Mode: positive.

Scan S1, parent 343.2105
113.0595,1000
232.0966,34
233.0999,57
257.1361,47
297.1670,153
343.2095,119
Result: Low-mass fragments fit 113.0595 C6H9O2+. Formula candidates: C18H31O6+ (42% of fragment height). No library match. Eluted at 5.1 min.

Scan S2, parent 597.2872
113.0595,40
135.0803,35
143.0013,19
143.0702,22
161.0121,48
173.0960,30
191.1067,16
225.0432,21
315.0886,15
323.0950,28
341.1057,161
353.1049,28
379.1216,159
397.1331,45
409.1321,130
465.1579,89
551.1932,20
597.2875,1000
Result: Low-mass fragments fit 143.0702 C7H11O3+, 135.0803 C9H11O+, 113.0595 C6H9O2+. Formula: undetermined. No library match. Eluted at 5.1 min.

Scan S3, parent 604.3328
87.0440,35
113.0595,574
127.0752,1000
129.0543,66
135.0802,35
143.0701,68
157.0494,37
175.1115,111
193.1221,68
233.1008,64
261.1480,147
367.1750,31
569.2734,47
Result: Low-mass fragments fit 143.0701 C7H11O3+, 129.0543 C6H9O3+, 127.0752 C7H11O2+, 113.0595 C6H9O2+. Formula candidates: C29H50NO12+ (93% of fragment height). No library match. Eluted at 5.3 min.

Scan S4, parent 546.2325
105.0333,1000 "C7H5O+"
113.0594,722 "C6H9O2+"
233.0804,34
355.1171,46 "C20H19O6+"
407.1694,355 "C21H27O8+"
Result: Tentative composition C28H36NO10+. Confidence 0.68. Eluted at 5.5 min.

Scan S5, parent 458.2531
85.1010,81 "C6H13+"
89.0595,260
91.0539,388 "C7H7+"
113.0593,441 "C6H9O2+"
117.0695,190 "C9H9+"
121.0644,250 "C8H9O+"
133.0855,210
165.0906,159 "C10H13O2+"
176.0827,96
189.0905,754 "C12H13O2+"
191.1060,1000 "C12H15O2+"
195.1162,674 "C15H15+"
209.1166,72 "C12H17O3+"
247.2048,58 "C17H27O+"
267.1370,384 "C18H19O2+"
291.2307,65 "C19H31O2+"
315.1792,275 "C16H27O6+"
441.3199,62
Result: Tentative composition C26H36NO6+. Confidence 0.59. Eluted at 5.6 min.

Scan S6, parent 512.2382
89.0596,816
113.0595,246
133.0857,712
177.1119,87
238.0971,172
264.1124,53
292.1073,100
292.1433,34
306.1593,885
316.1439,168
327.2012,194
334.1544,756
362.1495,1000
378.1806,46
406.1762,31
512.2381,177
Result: Low-mass fragments fit 133.0857 C6H13O3+, 113.0595 C6H9O2+, 89.0596 C4H9O2+. Often a marker: 133.0857 (polyethylene glycol unit), 89.0596 (polyethylene glycol unit); isomers are possible. Formula candidates: C27H34N3O7+ (95% of fragment height). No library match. Eluted at 5.7 min.

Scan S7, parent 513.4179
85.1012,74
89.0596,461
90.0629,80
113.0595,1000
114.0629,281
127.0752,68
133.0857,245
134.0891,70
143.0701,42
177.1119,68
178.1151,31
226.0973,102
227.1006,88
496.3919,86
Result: Likely formula C26H54O8 ([M+NH4]+, ion C26H58NO8+). The selected precursor is its M+1 isotope peak. Confidence 0.74. Eluted at 5.8 min.

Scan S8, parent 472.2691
101.0597,787 "C5H9O2+"
113.0595,58 "C6H9O2+"
127.0753,1000 "C7H11O2+"
175.1115,106 "C12H15O+"
203.1066,35
235.1328,158 "C14H19O3+"
261.1484,123 "C16H21O3+"
263.0467,36
319.1085,32
375.1718,76
Result: Tentative composition C27H38NO6+. Confidence 0.73. Eluted at 6.1 min.

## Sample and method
Sample origin: Homo sapiens
Acquired on: Q Exactive
Study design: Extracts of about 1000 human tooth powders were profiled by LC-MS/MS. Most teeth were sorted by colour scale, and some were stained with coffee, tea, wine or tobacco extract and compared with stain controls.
Material: tooth powder
Clinical group: no disease reported
Extract: methanol-water (1:1)
Method: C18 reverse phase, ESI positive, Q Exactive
Study: phase2 1000 teeth
